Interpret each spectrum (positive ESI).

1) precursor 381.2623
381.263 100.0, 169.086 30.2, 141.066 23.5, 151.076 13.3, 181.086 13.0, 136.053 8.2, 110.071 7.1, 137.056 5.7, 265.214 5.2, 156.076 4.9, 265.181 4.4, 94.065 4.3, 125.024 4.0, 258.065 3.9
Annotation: Low-mass fragments fit 151.076 C9H11O2+, 141.066 C6H9N2O2+, 125.024 C6H5O3+, 110.071 C5H8N3+, 94.065 C6H8N+. Possible markers: 110.071 (histidine immonium). Formula: undetermined. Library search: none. RT 9.0 min.

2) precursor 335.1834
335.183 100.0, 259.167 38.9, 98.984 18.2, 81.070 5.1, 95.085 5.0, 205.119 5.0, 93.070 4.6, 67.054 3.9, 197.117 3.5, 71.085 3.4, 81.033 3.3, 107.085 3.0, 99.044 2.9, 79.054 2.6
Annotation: Tentative composition C17H28NaO5+. RT 9.0 min.
Annotated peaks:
  m/z 335.183 C17H28NaO5+ precursor
  m/z 259.167 C15H24NaO2+ (loss of C2H4O3)
  m/z 205.119 C11H18NaO2+ (loss of C6H10O3)
  m/z 197.117 C11H17O3+ (loss of C6H11NaO2)
  m/z 107.085 C8H11+
  m/z 99.044 C5H7O2+
  m/z 95.085 C7H11+
  m/z 93.070 C7H9+
  m/z 81.070 C6H9+
  m/z 81.033 C5H5O+
  m/z 79.054 C6H7+
  m/z 71.085 C5H11+
  m/z 67.054 C5H7+

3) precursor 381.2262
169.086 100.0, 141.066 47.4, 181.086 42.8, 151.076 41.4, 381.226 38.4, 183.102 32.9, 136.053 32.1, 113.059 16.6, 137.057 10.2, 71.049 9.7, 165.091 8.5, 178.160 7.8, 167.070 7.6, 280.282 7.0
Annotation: Low-mass fragments fit 169.086 C9H13O3+, 165.091 C10H13O2+, 151.076 C9H11O2+, 141.066 C6H9N2O2+, 113.059 C6H9O2+, 71.049 C4H7O+. Formula: undetermined. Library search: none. RT 9.1 min.

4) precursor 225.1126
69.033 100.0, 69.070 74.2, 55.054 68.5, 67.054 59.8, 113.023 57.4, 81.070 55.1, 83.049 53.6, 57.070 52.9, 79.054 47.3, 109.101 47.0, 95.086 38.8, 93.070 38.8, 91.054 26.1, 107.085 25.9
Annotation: Likely formula C12H16O4 ([M+H]+, ion C12H17O4+). RT 9.1 min.
Annotated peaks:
  m/z 113.023 C5H5O3+ (loss of C7H12O)
  m/z 109.101 C8H13+ (loss of C4H4O4)
  m/z 107.085 C8H11+ (loss of C4H6O4)
  m/z 95.086 C7H11+ (loss of C5H6O4)
  m/z 93.070 C7H9+ (loss of C5H8O4)
  m/z 91.054 C7H7+ (loss of C5H10O4)
  m/z 83.049 C5H7O+ (loss of C7H10O3)
  m/z 81.070 C6H9+ (loss of C6H8O4)
  m/z 79.054 C6H7+ (loss of C6H10O4)
  m/z 69.070 C5H9+ (loss of C7H8O4)
  m/z 69.033 C4H5O+ (loss of C8H12O3)
  m/z 67.054 C5H7+ (loss of C7H10O4)
  m/z 57.070 C4H9+ (loss of C8H8O4)
  m/z 55.054 C4H7+ (loss of C8H10O4)

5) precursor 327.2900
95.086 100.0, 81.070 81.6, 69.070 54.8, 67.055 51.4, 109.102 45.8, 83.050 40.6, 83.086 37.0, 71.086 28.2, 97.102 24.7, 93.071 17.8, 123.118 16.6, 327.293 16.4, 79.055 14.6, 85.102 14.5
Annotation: Tentatively the lipid MG 17:0 (C20H40O4, [M+H-H2O]+). RT 9.1 min.
Annotated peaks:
  m/z 123.118 C9H15+
  m/z 109.102 C8H13+
  m/z 97.102 C7H13+
  m/z 95.086 C7H11+
  m/z 93.071 C7H9+
  m/z 85.102 C6H13+
  m/z 83.086 C6H11+
  m/z 83.050 C5H7O+
  m/z 81.070 C6H9+
  m/z 79.055 C6H7+
  m/z 71.086 C5H11+
  m/z 69.070 C5H9+
  m/z 67.055 C5H7+

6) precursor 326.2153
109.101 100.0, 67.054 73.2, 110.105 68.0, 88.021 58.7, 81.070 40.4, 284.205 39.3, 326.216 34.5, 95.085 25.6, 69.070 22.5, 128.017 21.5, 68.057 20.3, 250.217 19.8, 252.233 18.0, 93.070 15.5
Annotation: Tentative composition C18H32NO2S+. RT 9.1 min.
Annotated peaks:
  m/z 326.216 C18H32NO2S+ precursor
  m/z 252.233 C16H30NO+ (loss of C2H2OS)
  m/z 250.217 C16H28NO+ (loss of C2H4OS)
  m/z 128.017 C5H6NOS+ (loss of C13H26O)
  m/z 109.101 C8H13+
  m/z 95.085 C7H11+
  m/z 93.070 C7H9+
  m/z 88.021 C3H6NS+
  m/z 81.070 C6H9+
  m/z 69.070 C5H9+
  m/z 67.054 C5H7+
Ranked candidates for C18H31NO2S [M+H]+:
  S-farnesylcysteine, CC(C)=CCCC(C)=CCCC(C)=CCSCC(N)C(=O)O: 0.14
  CC=C(C)CC(C=C(C)CCC=C(C)C)OC(=O)C(N)CS: 0.03
  CC(C)=CCCC(C)=CCCC(C)=CCNC(CS)C(=O)O: 0.03
  none of these: 0.80

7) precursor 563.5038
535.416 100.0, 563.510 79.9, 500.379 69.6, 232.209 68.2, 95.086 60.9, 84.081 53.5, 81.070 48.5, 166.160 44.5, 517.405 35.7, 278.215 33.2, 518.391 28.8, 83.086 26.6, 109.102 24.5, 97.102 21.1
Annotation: Low-mass fragments fit 109.102 C8H13+, 97.102 C7H13+, 95.086 C7H11+, 84.081 C5H10N+, 83.086 C6H11+, 81.070 C6H9+. Possible markers: 84.081 (lysine or pipecolate immonium). Formula: undetermined. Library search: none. RT 9.1 min.

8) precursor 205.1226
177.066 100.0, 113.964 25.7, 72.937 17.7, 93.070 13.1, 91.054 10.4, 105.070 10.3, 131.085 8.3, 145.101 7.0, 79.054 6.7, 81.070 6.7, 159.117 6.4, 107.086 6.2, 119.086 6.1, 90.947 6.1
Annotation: Tentative composition C13H17O2+. Much of the strong signal is not assigned to this ion. RT 9.1 min.

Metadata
Species: Streptomyces coelicolor
Acquired on: Orbitrap ID-X
Preparation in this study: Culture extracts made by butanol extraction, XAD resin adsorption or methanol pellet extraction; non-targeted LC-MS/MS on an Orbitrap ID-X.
Sample: method: Orbitrap ID-X LC-MS/MS; extract: ethyl acetate
Data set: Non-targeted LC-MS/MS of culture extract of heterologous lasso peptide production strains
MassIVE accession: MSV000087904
